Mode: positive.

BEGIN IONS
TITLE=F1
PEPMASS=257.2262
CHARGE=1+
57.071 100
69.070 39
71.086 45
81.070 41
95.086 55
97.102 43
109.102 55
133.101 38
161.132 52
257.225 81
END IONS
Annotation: Small ions: 161.132 C12H17+, 109.102 C8H13+, 97.102 C7H13+, 95.086 C7H11+. It comes off at 14.5 min.

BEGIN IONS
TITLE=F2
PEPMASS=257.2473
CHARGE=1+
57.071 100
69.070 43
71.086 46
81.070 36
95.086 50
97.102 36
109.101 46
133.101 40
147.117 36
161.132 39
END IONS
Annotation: [M+H]+ of C16H32O2; probably Palmitic acid, CCCCCCCCCCCCCCCC(=O)O or a near isomer. It comes off at 14.6 min.
Possible structures for C16H32O2 [M+H]+ (probability): Palmitic acid, CCCCCCCCCCCCCCCC(=O)O 0.46; not listed 0.54
Peak formulas, by exact mass: 57.071: C4H9+; 69.070: C5H9+ loss of C11H24O2; 71.086: C5H11+ loss of C11H22O2; 81.070: C6H9+ loss of C10H24O2; 95.086: C7H11+ loss of C9H22O2; 97.102: C7H13+ loss of C9H20O2; 109.101: C8H13+ loss of C8H20O2

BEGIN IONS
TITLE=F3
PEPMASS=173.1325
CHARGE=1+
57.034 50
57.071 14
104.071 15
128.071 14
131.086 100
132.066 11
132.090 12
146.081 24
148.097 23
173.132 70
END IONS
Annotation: Ion formula C13H17+; adduct and structure open. Possibly formed in the source. It comes off at 15.0 min.

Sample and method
Source given for the study: environmental samples
Mass spectrometer: Q Exactive HF
Preparation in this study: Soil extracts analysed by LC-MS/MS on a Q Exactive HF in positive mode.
Study design: Non-targeted LC-MS/MS profiling of the soil metabolome from a forest, sampled. The runs are soil samples with blanks and pooled QC; no treatment groups are defined.
Run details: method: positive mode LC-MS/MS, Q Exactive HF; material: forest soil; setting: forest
Data set: Tuebingen Forest Soil Meta-Metabolome
Repository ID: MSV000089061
